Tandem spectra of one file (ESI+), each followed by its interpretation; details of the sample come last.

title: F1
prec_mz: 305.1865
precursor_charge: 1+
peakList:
  180.1021: 1000  # C10H14NO2+ (C7H11NO lost)
  133.1014: 311  # C10H13+ (C7H12N2O3 lost)
  86.0967: 187  # C5H12N+
  132.1019: 150  # C6H14NO2+ (C11H11NO lost)
  164.0708: 128  # C9H10NO2+ (C8H15NO lost)
  131.0857: 123  # C10H11+ (C7H14N2O3 lost)
  175.1121: 111  # C12H15O+ (C5H10N2O2 lost)
  124.0760: 91  # C7H10NO+ (C10H15NO2 lost)
  136.0760: 86  # C8H10NO+ (C9H15NO2 lost)
  147.1170: 84  # C11H15+ (C6H10N2O3 lost)
  166.0863: 78  # C9H12NO2+ (C8H13NO lost)
  181.1053: 77
  120.0811: 72  # C8H10N+ (C9H15NO3 lost)
  105.0701: 63  # C8H9+
  95.0856: 61  # C7H11+
  81.0701: 60  # C6H9+
  260.2015: 59
  126.0916: 58  # C7H12NO+ (C10H13NO2 lost)
  93.0699: 54  # C7H9+
  253.1436: 49
  91.8925: 49
  245.1283: 48  # C14H17N2O2+ (C3H8O lost)
Annotation: Ion formula probably C17H25N2O3+. This spectrum alone may not be enough to confirm it. Confidence 0.71. Observed at 175 s.
Possible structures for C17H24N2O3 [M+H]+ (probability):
  CC(NC(Cc1ccccc1)C(=O)O)C(=O)NC1CCCC1 (in silico): 0.11
  other: 0.89

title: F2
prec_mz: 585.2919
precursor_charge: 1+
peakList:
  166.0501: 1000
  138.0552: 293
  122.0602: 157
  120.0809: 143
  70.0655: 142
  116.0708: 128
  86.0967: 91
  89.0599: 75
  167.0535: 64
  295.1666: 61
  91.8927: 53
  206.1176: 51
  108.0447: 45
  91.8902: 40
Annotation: Small ions: 138.0552 C7H8NO2+, 122.0602 C7H8NO+, 120.0809 C8H10N+, 116.0708 C5H10NO2+, 89.0599 C4H9O2+, 86.0967 C5H12N+, 70.0655 C4H8N+. No confident formula. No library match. Observed at 174 s.

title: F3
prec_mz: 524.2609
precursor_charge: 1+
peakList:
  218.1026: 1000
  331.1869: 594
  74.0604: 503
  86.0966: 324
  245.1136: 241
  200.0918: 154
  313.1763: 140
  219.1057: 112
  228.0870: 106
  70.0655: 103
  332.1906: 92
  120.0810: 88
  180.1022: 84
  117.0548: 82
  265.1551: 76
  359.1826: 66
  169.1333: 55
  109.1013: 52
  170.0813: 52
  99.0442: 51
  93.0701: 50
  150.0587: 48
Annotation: Candidate ion formulas, none certain: C25H38N3O9+, score 0.52. Top candidate: [M+H]+ of C25H37N3O9. If C25H38N3O9+: fragment formulas: 359.1826 C16H27N2O7+, 331.1869 C15H27N2O6+, 313.1763 C15H25N2O5+, 265.1551 C14H21N2O3+, 245.1136 C10H17N2O5+, 228.0870 C10H14NO5+, 218.1026 C9H16NO5+, 200.0918 C9H14NO4+, 180.1022 C10H14NO2+, 170.0813 C8H12NO3+, 169.1333 C9H17N2O+, 120.0810 C8H10N+, 117.0548 C5H9O3+, 109.1013 C8H13+, 99.0442 C5H7O2+, 93.0701 C7H9+, 86.0966 C5H12N+, 74.0604 C3H8NO+, 70.0655 C4H8N+. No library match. Observed at 172 s.

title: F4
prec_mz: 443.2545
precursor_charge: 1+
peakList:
  206.1178: 1000  # C12H16NO2+
  250.1441: 650  # C14H20NO3+ (C11H15NO2 lost)
  130.1229: 643  # C7H16NO+
  267.1707: 402  # C14H23N2O3+ (C11H12O2 lost)
  72.0812: 362  # C4H10N+
  295.2020: 291  # C16H27N2O3+ (C9H8O2 lost)
  137.0599: 289  # C8H9O2+
  277.1915: 222  # C16H25N2O2+ (C9H10O3 lost)
  107.0493: 215  # C7H7O+
  278.1755: 185  # C16H24NO3+ (C9H11NO2 lost)
  207.1213: 145
  179.0704: 101  # C10H11O3+
  443.2545: 86  # precursor
  116.1072: 81  # C6H14NO+
  177.0549: 60  # C10H9O3+
  149.0598: 55  # C9H9O2+
  296.2057: 51
  131.1262: 45
Annotation: C25H35N2O5+; most likely C25H34N2O5 as [M+H]+. No structure assigned. Confidence 0.77. Observed at 175 s.
Possible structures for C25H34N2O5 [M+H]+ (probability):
  O=C(CCc1ccc(O)cc1)NCCCN(CCCCO)C(=O)CCc1ccc(O)cc1 (in silico): 0.18
  other: 0.82

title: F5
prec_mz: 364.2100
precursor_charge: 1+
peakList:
  364.2099: 1000  # precursor
  346.1993: 261  # C18H29NNaO4+ (H2O lost)
  123.0442: 156  # C7H7O2+
  121.0649: 137  # C8H9O+
  251.1257: 136  # C12H20NaO4+ (C6H11NO lost)
  149.0598: 102  # C9H9O2+
  99.0805: 101  # C6H11O+
  95.0856: 63  # C7H11+
  93.0700: 61  # C7H9+
  163.0393: 54  # C9H7O3+
  293.2114: 54  # C18H29O3+ (H2NNaO2 lost)
  81.0700: 53  # C6H9+
  97.0649: 49  # C6H9O+
  233.1154: 48  # C12H18NaO3+ (C6H13NO2 lost)
  95.0492: 47  # C6H7O+
  291.1960: 41  # C18H27O3+ (H4NNaO2 lost)
  252.1284: 39
  107.0857: 39  # C8H11+
  57.0704: 38  # C4H9+
  123.0805: 38  # C8H11O+
  91.8911: 37
  347.2039: 36
Annotation: Ion formula probably C18H31NNaO5+. Confidence 0.79. Observed at 176 s.

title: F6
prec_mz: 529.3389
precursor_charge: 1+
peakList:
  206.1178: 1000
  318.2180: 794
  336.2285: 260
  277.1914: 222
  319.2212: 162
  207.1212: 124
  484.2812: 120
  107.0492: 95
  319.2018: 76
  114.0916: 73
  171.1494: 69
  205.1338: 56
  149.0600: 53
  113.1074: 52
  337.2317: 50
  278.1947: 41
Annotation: Neutral losses: C2H7N to 484.2812. Small ions: 171.1494 C9H19N2O+, 114.0916 C6H12NO+, 113.1074 C6H13N2+, 107.0492 C7H7O+. Candidate ion formulas, none certain: C29H45N4O5+, score 0.15. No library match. Observed at 175 s.

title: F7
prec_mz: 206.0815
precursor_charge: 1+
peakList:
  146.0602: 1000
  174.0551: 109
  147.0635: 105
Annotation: Reads as calcium adduct ion (CaC5H16N3O3+). Confidence 0.82. Observed at 175 s.

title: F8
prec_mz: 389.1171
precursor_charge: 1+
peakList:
  180.1021: 1000  # C10H14NO2+
  144.0811: 692  # C10H10N+
  181.1055: 637  # C11H17S+
  149.0236: 405  # C8H5O3+
  86.0967: 217  # C5H12N+
  309.1602: 144  # C19H21N2O2+ (SO3 lost)
  81.0701: 111  # C6H9+
  107.0493: 105  # C7H7O+
  133.1014: 99  # C10H13+
  121.1014: 89  # C9H13+
  86.0602: 88  # C4H8NO+
  291.1956: 88
  145.0843: 70
  146.1175: 70
  57.0704: 69  # C4H9+
  93.0699: 68  # C7H9+
  151.1122: 64  # C10H15O+
  109.1014: 63  # C8H13+
  91.8915: 60
  132.1023: 59  # C6H14NO2+
  71.0859: 59  # C5H11+
  107.0858: 59  # C8H11+
Annotation: Ion formula probably C19H21N2O5S+. Confidence 0.53. Observed at 173 s.
Possible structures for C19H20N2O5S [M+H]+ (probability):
  O=C(CCc1ccc(OS(=O)(=O)O)cc1)NCCc1c[nH]c2ccccc12 (in silico): 0.15
  other: 0.85

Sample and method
Species: Mus musculus
MS platform: Q Exactive
Run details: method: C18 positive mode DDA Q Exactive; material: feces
Project: Maternal Infant Mouse Antibiotics
Keywords: antibiotics, milk
